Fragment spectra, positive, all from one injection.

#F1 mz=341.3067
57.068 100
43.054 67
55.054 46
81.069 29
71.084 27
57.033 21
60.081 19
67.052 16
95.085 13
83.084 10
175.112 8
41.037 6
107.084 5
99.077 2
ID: Assigned ions: 55.054 C4H7+, 43.054 C3H7+. Ion C21H41O3+, likely [M+H]+ of C21H40O3; structure open. Eluted at 550 s.
Chance of each structure for C21H40O3 [M+H]+: Glycidyl stearate, CCCCCCCCCCCCCCCCCC(=O)OCC1CO1: 0.33; oxiran-2-ylmethyl 16-methylheptadecanoate, CC(C)CCCCCCCCCCCCCCC(=O)OCC1CO1: 0.04; oxiran-2-ylmethyl 2-octyldecanoate, CCCCCCCCC(CCCCCCCC)C(=O)OCC1CO1: 0.04; none of these: 0.59

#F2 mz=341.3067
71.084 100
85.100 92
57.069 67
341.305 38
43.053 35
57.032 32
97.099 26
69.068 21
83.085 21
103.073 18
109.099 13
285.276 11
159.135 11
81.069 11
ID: Assigned ions: 85.100 C6H13+, 71.084 C5H11+, 57.069 C4H9+. Probably MG 18:0, C21H42O4, as [M+H-H2O]+. Eluted at 550 s.

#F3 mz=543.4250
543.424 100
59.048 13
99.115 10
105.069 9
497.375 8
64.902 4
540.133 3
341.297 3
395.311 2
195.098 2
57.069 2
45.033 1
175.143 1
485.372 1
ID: Losses from the precursor: C2H6O to 497.375. Small ions: 105.069 C8H9+, 99.115 C7H15+, 59.048 C3H7O+, 57.069 C4H9+, 45.033 C2H5O+. Formula: undetermined. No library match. Eluted at 561 s.

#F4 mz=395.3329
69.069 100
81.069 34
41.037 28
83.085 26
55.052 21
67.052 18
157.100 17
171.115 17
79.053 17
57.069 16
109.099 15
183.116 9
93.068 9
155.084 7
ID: Fragments: 83.085 C6H11+, 81.069 C6H9+, 69.069 C5H9+, 41.037 C3H5+. Ion C28H43O+, likely [M+H]+ of C28H42O; structure open. Eluted at 566 s.
Chance of each structure: CC(C)C(C)C=CC(C)C1CC=C2C3=C(CCC21C)C1(C)CCC(O)CC1=CC3 as [M+H]+: 0.30; Cc1c2c(cc3c1CCC1(C)C3CCC1C(C)C=CC(C)C(C)C)CC(O)CC2 as [M+H]+: 0.08; Cerevisterol, CC(C)C(C)C=CC(C)C1CCC2C3=CC(O)C4(O)CC(O)CCC4(C)C3CCC21C as [M+H-2H2O]+: 0.05; none of these: 0.57

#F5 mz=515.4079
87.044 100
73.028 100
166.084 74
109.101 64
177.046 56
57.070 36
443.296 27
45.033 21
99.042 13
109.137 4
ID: Small ions: 109.101 C8H13+, 87.044 C4H7O2+, 73.028 C3H5O2+, 57.070 C4H9+, 45.033 C2H5O+. Formula: undetermined. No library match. Eluted at 557 s.

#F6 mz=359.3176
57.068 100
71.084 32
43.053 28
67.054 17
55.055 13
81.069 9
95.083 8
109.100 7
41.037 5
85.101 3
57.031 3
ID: Fragments: 109.100 C8H13+, 81.069 C6H9+, 71.084 C5H11+, 67.054 C5H7+, 55.055 C4H7+, 43.053 C3H7+. Ion C21H43O4+, likely [M+H]+ of C21H42O4; structure open. Much of the strong signal is not assigned to this ion. Eluted at 552 s.

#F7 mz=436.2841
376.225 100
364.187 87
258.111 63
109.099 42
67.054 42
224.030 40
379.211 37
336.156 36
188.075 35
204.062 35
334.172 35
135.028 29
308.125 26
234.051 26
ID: Ion C26H39NNaO3+, likely [M+Na]+ of C26H39NO3; structure open. This ion alone may not settle the call. Eluted at 547 s.

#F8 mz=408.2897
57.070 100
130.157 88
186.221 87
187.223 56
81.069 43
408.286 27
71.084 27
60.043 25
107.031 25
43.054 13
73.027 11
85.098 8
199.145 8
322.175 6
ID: Small ions: 130.157 C8H20N+, 81.069 C6H9+, 71.084 C5H11+, 60.043 C2H6NO+, 57.070 C4H9+. Formula: undetermined. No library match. Eluted at 553 s.

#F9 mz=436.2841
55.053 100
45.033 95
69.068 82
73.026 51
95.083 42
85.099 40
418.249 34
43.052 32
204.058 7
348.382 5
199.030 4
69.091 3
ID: Small ions: 55.053 C4H7+, 45.033 C2H5O+. Formula: undetermined. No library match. Eluted at 560 s.

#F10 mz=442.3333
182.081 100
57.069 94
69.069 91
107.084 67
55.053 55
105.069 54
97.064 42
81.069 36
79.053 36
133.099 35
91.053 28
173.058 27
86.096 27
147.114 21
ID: Tentative composition C28H44NO3+. A better scan would help confirm this. Eluted at 568 s.

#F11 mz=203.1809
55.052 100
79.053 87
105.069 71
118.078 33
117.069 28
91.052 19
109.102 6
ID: The ion is C15H23+. A better scan would help confirm this. Much of the strong signal is not assigned to this ion. Eluted at 559 s.

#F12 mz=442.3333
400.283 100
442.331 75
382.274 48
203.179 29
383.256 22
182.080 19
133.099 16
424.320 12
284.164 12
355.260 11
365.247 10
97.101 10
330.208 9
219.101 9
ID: Losses from the precursor: C3H6 to 400.283, C3H9N to 383.256. Peaks explained: 400.283 C25H38NO3+, 203.179 C15H23+. Tentative composition C28H44NO3+. Eluted at 568 s.

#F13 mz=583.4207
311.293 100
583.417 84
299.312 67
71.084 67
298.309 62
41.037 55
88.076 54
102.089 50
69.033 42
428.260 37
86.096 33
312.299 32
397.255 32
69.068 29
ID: Small ions: 88.076 C4H10NO+, 86.096 C5H12N+, 71.084 C5H11+, 69.068 C5H9+, 41.037 C3H5+. Possible markers: 86.096 (leucine or isoleucine immonium). Formula: undetermined. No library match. Eluted at 569 s.

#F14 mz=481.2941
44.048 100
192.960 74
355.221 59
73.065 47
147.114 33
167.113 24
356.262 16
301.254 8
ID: Tentative composition C28H42NaO5+. A better scan would help confirm this. Much of the strong signal is not assigned to this ion. Eluted at 544 s.

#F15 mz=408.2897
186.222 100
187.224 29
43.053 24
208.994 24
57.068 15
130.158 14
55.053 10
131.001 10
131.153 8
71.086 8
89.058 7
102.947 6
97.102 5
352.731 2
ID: Small ions: 131.153 C7H19N2+, 130.158 C8H20N+. Formula: undetermined. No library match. Eluted at 550 s.

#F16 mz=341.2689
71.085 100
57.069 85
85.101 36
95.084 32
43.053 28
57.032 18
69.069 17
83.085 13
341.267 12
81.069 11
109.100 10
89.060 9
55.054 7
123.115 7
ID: The ion is C20H37O4+. A better scan would help confirm this. Eluted at 544 s.

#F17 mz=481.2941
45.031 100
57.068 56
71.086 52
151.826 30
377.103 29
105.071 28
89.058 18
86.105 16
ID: Tentative composition C28H42NaO5+. A better scan would help confirm this. Much of the strong signal is not assigned to this ion. Eluted at 542 s.

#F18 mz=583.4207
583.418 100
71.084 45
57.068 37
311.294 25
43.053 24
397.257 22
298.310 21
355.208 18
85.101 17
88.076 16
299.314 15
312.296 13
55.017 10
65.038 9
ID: Small ions: 88.076 C4H10NO+, 85.101 C6H13+, 71.084 C5H11+, 57.068 C4H9+, 43.053 C3H7+. Formula: undetermined. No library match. Eluted at 567 s.

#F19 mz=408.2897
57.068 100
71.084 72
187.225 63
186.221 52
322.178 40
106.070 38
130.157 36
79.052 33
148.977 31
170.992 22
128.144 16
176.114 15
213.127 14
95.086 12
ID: Tentative composition C25H39NNaO2+. This ion alone may not settle the call. Eluted at 545 s.

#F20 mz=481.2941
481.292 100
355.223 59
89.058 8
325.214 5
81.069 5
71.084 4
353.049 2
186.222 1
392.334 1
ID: Assigned ions: 81.069 C6H9+, 71.084 C5H11+. Ion C28H42NaO5+, likely [M+Na]+ of C28H42O5; structure open. Class: Prenol lipids. Eluted at 544 s.
Chance of each structure for C28H42O5 [M+Na]+: Chaxine B, CC(C)C(C)C=CC(C)C1CCC2C(=CC(=O)OC3(C)CCC(O)CC3=O)C(=O)CCC21C: 0.30; CC(C)C(C)C=CC(C)C1CCC2C(=CC(=O)OC3CCC(C)(O)C(=O)C3)C(=O)CCC21C: 0.05; none of these: 0.65

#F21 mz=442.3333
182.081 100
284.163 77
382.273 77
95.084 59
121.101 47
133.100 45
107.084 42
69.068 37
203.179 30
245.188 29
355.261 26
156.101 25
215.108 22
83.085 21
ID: Tentative composition C28H44NO3+. A better scan would help confirm this. Eluted at 568 s.

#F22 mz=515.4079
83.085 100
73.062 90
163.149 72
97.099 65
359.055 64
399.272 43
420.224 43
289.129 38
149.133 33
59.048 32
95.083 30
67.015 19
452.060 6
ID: Small ions: 83.085 C6H11+, 59.048 C3H7O+. Formula: undetermined. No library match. Eluted at 558 s.

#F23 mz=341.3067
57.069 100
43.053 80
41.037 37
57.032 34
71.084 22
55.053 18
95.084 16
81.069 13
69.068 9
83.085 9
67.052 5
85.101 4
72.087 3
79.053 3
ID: Peaks explained: 71.084 C5H11+, 57.069 C4H9+, 57.032 C3H5O+, 43.053 C3H7+. Ion C21H41O3+, likely [M+H]+ of C21H40O3; structure open. Eluted at 545 s.
Chance of each structure for C21H40O3 [M+H]+: Glycidyl stearate, CCCCCCCCCCCCCCCCCC(=O)OCC1CO1: 0.33; oxiran-2-ylmethyl 16-methylheptadecanoate, CC(C)CCCCCCCCCCCCCCC(=O)OCC1CO1: 0.04; oxiran-2-ylmethyl 2-octyldecanoate, CCCCCCCCC(CCCCCCCC)C(=O)OCC1CO1: 0.04; none of these: 0.59

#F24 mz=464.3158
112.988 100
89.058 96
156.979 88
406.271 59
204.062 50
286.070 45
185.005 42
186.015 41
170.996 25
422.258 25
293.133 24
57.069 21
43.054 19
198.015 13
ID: Tentative composition C28H43NNaO3+. This ion alone may not settle the call. Eluted at 567 s.

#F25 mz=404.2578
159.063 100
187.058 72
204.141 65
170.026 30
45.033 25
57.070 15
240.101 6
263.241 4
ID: Small ions: 57.070 C4H9+, 45.033 C2H5O+. Formula: undetermined. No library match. Eluted at 544 s.

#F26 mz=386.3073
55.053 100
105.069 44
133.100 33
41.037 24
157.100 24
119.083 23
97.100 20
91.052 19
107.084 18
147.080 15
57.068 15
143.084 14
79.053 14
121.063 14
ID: Peaks explained: 133.100 C10H13+, 105.069 C8H9+. Tentative composition C25H40NO2+. Eluted at 543 s.

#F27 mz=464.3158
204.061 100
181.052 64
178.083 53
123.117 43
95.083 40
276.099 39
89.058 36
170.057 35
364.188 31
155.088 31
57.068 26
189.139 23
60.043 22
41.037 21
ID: Tentative composition C28H43NNaO3+. This ion alone may not settle the call. Eluted at 569 s.

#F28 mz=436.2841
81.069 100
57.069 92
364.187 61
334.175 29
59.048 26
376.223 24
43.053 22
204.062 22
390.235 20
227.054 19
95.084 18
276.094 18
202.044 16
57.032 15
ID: Losses from the precursor: C2H6O to 390.235. Ion C26H39NNaO3+, likely [M+Na]+ of C26H39NO3; structure open. This ion alone may not settle the call. Eluted at 549 s.

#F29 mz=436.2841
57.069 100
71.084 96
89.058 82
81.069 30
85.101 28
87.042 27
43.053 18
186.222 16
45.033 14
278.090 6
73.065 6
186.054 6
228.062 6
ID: Ion C26H39NNaO3+, likely [M+Na]+ of C26H39NO3; structure open. This ion alone may not settle the call. Eluted at 552 s.

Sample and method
Source: Aspergillus parvulus
MS platform: 6545 Q-TOF LC/MS
Strain: IBT 22039
Medium: malt extract autolysate agar (Oxoid)
Setting: agar plate screening
Study: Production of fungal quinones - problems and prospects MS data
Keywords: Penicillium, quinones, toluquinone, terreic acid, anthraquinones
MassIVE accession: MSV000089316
